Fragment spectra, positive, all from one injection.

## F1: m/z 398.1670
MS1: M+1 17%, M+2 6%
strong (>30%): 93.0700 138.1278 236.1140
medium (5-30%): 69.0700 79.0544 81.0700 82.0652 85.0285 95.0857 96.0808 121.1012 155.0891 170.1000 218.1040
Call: [M+H]+ of C16H31NO6S2; a weak lead is 8-methylthiooctylglucosinolate, CSCCCCCCCCC(=NO)SC1OC(CO)C(O)C(O)C1O or something close to it. Likely class: Organooxygen compounds. Eluted at 4.8 min. CE 30.
Assigned peaks: 236.1140 C10H22NOS2+; 218.1040 C10H20NS2+; 170.1000 C9H16NS+; 155.0891 C9H15S+; 138.1278 C9H16N+; 121.1012 C9H13+; 96.0808 C6H10N+; 95.0857 C7H11+; 93.0700 C7H9+; 85.0285 C4H5O2+; 82.0652 C5H8N+; 81.0700 C6H9+; 79.0544 C6H7+; 69.0700 C5H9+
Possible structures for C16H31NO6S2 [M+H]+ (probability): 8-methylthiooctylglucosinolate, CSCCCCCCCCC(=NO)SC1OC(CO)C(O)C(O)C1O: 32%; not listed: 68%

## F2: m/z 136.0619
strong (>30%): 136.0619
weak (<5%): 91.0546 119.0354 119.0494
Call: The ion is C5H6N5+. Eluted at 4.8 min. CE 30.

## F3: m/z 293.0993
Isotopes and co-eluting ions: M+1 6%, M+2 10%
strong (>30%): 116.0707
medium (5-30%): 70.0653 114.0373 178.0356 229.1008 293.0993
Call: Likely formula C11H20N2O3S2 ([M+H]+, ion C11H21N2O3S2+). Likely class: Carboxylic acids and derivatives. Eluted at 4.8 min. CE 30.
Assigned peaks: 293.0993 C11H21N2O3S2+ precursor; 229.1008 C10H17N2O2S+ loss of CH4OS; 178.0356 C6H12NOS2+; 116.0707 C5H10NO2+; 114.0373 C5H8NS+; 70.0653 C4H8N+

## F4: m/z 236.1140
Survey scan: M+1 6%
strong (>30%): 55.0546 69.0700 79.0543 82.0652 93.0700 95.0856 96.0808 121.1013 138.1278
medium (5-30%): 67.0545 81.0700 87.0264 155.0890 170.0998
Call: Ion formula probably C10H22NOS2+. Eluted at 4.8 min. CE 30.
Assigned peaks: 170.0998 C9H16NS+ loss of CH6OS; 155.0890 C9H15S+ loss of CH7NOS; 138.1278 C9H16N+ loss of CH6OS2; 121.1013 C9H13+; 96.0808 C6H10N+; 95.0856 C7H11+; 93.0700 C7H9+; 87.0264 C4H7S+; 82.0652 C5H8N+; 81.0700 C6H9+; 79.0543 C6H7+; 69.0700 C5H9+; 67.0545 C5H7+; 55.0546 C4H7+
Possible structures for C10H21NOS2 [M+H]+ (probability): 9-[(methylthio)nonyl]thiohydroximic acid, CSCCCCCCCCC(S)=NO: 41%; not listed: 59%

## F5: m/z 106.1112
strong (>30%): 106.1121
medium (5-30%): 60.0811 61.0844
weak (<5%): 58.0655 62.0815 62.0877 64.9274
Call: Low-mass fragments fit 60.0811 C3H10N+. Eluted at 4.8 min. CE 30.

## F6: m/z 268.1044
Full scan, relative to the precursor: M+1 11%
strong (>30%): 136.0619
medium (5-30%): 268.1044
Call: [M+H]+ of C10H13N5O4; probably Adenosine, Nc1ncnc2c1ncn2C1OC(CO)C(O)C1O or a near isomer. This scan alone may not settle the call. Eluted at 4.8 min. CE 30.
Assigned peaks: 268.1044 C10H14N5O4+ precursor; 136.0619 C5H6N5+
Possible structures for C10H13N5O4 [M+H]+ (probability): Adenosine, Nc1ncnc2c1ncn2C1OC(CO)C(O)C1O: 44%; not listed: 56%

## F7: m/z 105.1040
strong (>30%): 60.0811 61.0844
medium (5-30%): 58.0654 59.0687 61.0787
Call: Low-mass fragments fit 60.0811 C3H10N+, 58.0654 C3H8N+. The spectrum may be mixed. Eluted at 4.8 min. CE 30.

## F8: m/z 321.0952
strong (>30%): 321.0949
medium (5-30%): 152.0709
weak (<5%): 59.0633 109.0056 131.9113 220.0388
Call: The ion is C11H22KO8+. Another ion of the same compound would help confirm this. Eluted at 4.9 min. CE 30.

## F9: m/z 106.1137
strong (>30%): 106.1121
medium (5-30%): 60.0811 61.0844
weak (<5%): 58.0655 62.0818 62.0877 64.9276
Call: [M]+ of C5H14NO, probably Choline, C[N+](C)(C)CCO. Likely class: Organonitrogen compounds. What was isolated is the M+2 isotope of that ion. Eluted at 4.9 min. CE 30.

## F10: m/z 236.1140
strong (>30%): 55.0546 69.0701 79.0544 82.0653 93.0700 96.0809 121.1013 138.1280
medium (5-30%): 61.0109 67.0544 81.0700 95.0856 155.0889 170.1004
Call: Ion formula probably C10H22NOS2+. Eluted at 4.9 min. CE 30.
Assigned peaks: 170.1004 C9H16NS+ loss of CH6OS; 155.0889 C9H15S+ loss of CH7NOS; 138.1280 C9H16N+ loss of CH6OS2; 121.1013 C9H13+; 96.0809 C6H10N+; 95.0856 C7H11+; 93.0700 C7H9+; 82.0653 C5H8N+; 81.0700 C6H9+; 79.0544 C6H7+; 69.0701 C5H9+; 67.0544 C5H7+; 61.0109 C2H5S+; 55.0546 C4H7+
Possible structures for C10H21NOS2 [M+H]+ (probability): 9-[(methylthio)nonyl]thiohydroximic acid, CSCCCCCCCCC(S)=NO: 41%; not listed: 59%

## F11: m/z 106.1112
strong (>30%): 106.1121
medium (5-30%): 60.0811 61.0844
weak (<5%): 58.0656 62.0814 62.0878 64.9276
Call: Low-mass fragments fit 60.0811 C3H10N+. Eluted at 4.9 min. CE 30.

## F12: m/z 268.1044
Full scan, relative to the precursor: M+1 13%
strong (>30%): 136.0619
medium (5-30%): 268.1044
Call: [M+H]+ of C10H13N5O4, probably Adenosine, Nc1ncnc2c1ncn2C1OC(CO)C(O)C1O. Eluted at 4.9 min. CE 30.
Assigned peaks: 268.1044 C10H14N5O4+ precursor; 136.0619 C5H6N5+ protonated adenine
Possible structures for C10H13N5O4 [M+H]+ (probability): Adenosine, Nc1ncnc2c1ncn2C1OC(CO)C(O)C1O: 81%; not listed: 19%

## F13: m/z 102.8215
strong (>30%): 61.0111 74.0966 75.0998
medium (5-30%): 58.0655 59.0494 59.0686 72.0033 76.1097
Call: Unassigned. Eluted at 4.9 min. CE 30.

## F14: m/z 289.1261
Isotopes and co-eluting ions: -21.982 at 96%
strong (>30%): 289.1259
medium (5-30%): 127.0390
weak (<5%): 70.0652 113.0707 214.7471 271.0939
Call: Low-mass fragments fit 113.0707 C5H9N2O+, 70.0652 C4H8N+. Often a marker: 70.0652 (proline immonium); isomers are possible. Eluted at 4.9 min. CE 30.

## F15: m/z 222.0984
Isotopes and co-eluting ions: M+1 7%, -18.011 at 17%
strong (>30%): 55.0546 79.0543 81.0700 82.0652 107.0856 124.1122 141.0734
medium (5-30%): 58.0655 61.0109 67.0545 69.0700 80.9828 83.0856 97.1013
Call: Ion formula probably C9H20NOS2+. May be an in-source fragment. Eluted at 4.9 min. CE 30.
Assigned peaks: 141.0734 C8H13S+ loss of CH7NOS; 124.1122 C8H14N+ loss of CH6OS2; 107.0856 C8H11+; 97.1013 C7H13+; 83.0856 C6H11+; 82.0652 C5H8N+; 81.0700 C6H9+; 80.9828 CH5S2+; 79.0543 C6H7+; 69.0700 C5H9+; 67.0545 C5H7+; 61.0109 C2H5S+; 58.0655 C3H8N+; 55.0546 C4H7+

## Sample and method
Organism: Arabidopsis thaliana
Acquired on: Thermo Q Exactive HF hybrid Orbitrap
Material: plant tissue
Method: HILIC amide, positive mode
Project: Arabidopsis Nit1 knockout metabolomics
